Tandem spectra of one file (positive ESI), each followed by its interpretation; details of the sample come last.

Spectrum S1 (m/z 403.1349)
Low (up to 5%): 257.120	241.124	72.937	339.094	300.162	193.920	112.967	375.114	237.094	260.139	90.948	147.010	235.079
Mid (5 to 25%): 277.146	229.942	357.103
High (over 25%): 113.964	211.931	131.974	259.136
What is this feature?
Reads as iron adduct ion (FeC16H31N2O4S+). (p = 0.83). RT 5.7 min.

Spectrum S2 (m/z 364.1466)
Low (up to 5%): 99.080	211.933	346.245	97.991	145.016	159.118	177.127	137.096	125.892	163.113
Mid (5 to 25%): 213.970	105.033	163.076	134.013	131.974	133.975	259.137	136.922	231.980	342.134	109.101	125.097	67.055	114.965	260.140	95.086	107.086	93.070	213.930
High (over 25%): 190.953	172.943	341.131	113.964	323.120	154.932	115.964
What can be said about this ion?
By mass alone: 125.097 C8H13O+, 109.101 C8H13+, 107.086 C8H11+, 95.086 C7H11+, 67.055 C5H7+. Formula: undetermined. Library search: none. RT 5.7 min.

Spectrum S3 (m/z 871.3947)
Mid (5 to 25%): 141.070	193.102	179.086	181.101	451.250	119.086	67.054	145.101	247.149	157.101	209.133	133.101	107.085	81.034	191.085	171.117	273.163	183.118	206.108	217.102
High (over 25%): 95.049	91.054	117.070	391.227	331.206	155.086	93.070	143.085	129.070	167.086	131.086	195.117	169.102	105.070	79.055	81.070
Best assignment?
By mass alone: 155.086 C12H11+, 117.070 C9H9+, 95.049 C6H7O+, 93.070 C7H9+, 91.054 C7H7+. Commonly read as 91.054 (benzyl or tropylium), though other structures fit. Formula: undetermined. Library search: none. RT 5.7 min.

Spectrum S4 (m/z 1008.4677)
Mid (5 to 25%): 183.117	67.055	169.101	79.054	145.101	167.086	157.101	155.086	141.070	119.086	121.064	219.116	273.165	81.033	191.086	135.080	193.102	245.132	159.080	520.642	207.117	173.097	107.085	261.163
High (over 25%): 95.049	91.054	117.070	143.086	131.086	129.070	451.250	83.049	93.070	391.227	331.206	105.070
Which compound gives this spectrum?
By mass alone: 143.086 C11H11+, 131.086 C10H11+, 117.070 C9H9+, 95.049 C6H7O+, 91.054 C7H7+. Commonly read as 91.054 (benzyl or tropylium), though other structures fit. Formula: undetermined. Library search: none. RT 5.7 min.

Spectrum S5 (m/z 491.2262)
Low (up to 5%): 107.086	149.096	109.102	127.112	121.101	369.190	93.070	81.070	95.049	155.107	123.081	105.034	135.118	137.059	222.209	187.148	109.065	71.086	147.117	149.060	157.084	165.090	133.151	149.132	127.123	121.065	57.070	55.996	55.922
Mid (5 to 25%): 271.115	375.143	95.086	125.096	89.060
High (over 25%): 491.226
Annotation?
C24H36NaO9+; most likely C24H36O9 as [M+Na]+. No structure assigned. A better scan would help confirm this. (p = 0.82). RT 5.7 min.

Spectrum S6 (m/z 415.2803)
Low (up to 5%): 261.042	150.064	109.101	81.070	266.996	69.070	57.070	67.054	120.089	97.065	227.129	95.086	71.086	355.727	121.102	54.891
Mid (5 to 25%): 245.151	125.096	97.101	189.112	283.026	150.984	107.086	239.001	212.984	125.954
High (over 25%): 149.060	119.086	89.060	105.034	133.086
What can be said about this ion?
The ion is C24H40NaO4+. A better scan would help confirm this. (p = 0.96). RT 5.8 min.
Chance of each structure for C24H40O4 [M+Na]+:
- ChenoDeoxyCholic acid, CC(CCC(=O)O)C1CCC2C3C(O)CC4CC(O)CCC4(C)C3CCC12C: 0.27
- none of these: 0.73

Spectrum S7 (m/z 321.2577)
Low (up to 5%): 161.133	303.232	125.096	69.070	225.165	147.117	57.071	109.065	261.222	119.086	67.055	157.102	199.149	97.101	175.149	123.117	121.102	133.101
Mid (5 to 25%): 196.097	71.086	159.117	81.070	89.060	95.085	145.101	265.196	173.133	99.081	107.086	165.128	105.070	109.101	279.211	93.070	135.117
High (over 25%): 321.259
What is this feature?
Neutral losses: C3H6 to 279.211, C4H8 to 265.196. Best ion formula, uncertain: C24H33+. This spectrum alone may not be enough to confirm it. (p = 0.66). RT 5.8 min.
Chance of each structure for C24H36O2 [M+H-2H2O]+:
- CC12CCC(O)CC1=CC(O)C1C2CCC2(C)C(C3=CCCC3)CCC12: 0.23
- CC#CC(C)(O)C1CCC2C3CC=C4CC(O)CCC4(C)C3CCC21C: 0.05
- CC12CCC(C3=CCCC3)CC1=CC(O)C1C2CCC2(C)C(O)CCC12: 0.05
- none of these: 0.67

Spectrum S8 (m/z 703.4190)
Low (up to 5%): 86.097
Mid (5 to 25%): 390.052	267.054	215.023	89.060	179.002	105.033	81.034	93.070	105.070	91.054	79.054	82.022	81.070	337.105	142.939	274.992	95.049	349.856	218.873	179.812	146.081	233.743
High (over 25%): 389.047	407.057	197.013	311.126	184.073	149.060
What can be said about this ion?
By mass alone: 105.070 C8H9+, 93.070 C7H9+, 91.054 C7H7+, 89.060 C4H9O2+, 81.034 C5H5O+. Formula: undetermined. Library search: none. RT 5.8 min.

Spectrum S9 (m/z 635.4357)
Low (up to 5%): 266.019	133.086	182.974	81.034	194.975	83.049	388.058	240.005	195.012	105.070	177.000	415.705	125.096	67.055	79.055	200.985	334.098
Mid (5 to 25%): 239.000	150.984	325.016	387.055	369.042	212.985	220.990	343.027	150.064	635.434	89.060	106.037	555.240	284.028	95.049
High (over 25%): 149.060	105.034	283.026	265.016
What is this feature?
By mass alone: 95.049 C6H7O+, 89.060 C4H9O2+. Formula: undetermined. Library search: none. RT 5.8 min.

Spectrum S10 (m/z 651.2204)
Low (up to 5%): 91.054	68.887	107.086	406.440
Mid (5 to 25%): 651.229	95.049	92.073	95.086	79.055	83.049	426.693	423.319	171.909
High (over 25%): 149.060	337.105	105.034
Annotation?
Peaks explained: 337.105 C18H18NaO5+, 149.060 C9H9O2+. Best ion formula, uncertain: C36H36NaO10+. (p = 0.87). RT 5.8 min.

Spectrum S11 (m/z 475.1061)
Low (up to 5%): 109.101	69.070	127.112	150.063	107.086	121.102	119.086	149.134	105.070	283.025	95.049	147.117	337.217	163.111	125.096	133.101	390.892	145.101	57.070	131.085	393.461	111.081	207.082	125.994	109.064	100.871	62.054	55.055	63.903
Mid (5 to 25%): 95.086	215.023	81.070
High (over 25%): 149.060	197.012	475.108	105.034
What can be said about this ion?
By mass alone: 95.086 C7H11+, 81.070 C6H9+. Tentative formulas, best first: C24H19N4O5S+, score 0.12. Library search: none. RT 5.8 min.

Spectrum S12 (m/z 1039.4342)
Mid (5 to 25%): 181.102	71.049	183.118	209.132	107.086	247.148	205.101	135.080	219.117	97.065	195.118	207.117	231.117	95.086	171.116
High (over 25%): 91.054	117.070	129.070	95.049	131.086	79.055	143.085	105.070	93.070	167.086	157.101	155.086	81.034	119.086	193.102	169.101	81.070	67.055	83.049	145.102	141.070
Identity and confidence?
By mass alone: 131.086 C10H11+, 129.070 C10H9+, 117.070 C9H9+, 95.049 C6H7O+, 91.054 C7H7+. Commonly read as 91.054 (benzyl or tropylium), though other structures fit. Formula: undetermined. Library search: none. RT 5.9 min.

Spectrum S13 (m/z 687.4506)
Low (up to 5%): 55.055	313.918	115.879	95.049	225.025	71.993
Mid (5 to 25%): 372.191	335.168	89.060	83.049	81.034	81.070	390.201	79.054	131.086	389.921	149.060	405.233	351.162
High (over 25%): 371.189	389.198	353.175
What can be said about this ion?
By mass alone: 89.060 C4H9O2+, 83.049 C5H7O+, 81.070 C6H9+, 81.034 C5H5O+, 79.054 C6H7+. Tentative formulas, best first: C37H67O9S+, score 0.10. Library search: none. RT 5.9 min.

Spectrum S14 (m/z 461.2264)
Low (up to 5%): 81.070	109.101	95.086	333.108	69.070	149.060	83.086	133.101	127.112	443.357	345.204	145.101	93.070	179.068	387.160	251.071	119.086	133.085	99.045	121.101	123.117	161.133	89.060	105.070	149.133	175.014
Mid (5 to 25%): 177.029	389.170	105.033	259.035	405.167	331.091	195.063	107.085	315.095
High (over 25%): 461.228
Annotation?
Best ion formula, uncertain: C20H39NaO8P+. Another ion of the same compound would help confirm this. (p = 0.59). RT 5.9 min.

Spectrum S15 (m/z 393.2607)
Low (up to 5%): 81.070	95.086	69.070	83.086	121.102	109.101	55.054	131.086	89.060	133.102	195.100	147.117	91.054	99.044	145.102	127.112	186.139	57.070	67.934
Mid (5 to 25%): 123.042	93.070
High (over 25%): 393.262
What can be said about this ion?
Main product ions: 123.042 C5H8NaO2+, 95.086 C7H11+, 93.070 C7H9+, 83.086 C6H11+, 81.070 C6H9+, 69.070 C5H9+. Best ion formula, uncertain: C21H38NaO5+. (p = 0.61). RT 5.9 min.

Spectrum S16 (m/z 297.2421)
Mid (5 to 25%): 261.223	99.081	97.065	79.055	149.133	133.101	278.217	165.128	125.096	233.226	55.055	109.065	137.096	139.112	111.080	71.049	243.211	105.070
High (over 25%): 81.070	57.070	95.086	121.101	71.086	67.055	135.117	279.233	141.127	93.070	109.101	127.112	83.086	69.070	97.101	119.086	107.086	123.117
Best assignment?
Neutral losses: H2O to 279.233, 2 H2O to 261.223, CH2O2 + H2O to 233.226. Fragments: 121.101 C9H13+, 95.086 C7H11+, 81.070 C6H9+, 57.070 C4H9+. Tentatively the lipid FA 18:1;O2 (C18H34O4, [M+H-H2O]+). (p = 0.53). RT 5.9 min.

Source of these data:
Source: Homo sapiens
Acquired on: Q Exactive
Preparation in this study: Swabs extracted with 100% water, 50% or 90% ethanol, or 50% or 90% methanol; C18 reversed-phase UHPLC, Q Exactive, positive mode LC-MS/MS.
Sample metadata: method: C18 RP-UHPLC Q Exactive positive; extract: 50% methanol; material: feces; swab type: S2
Dataset: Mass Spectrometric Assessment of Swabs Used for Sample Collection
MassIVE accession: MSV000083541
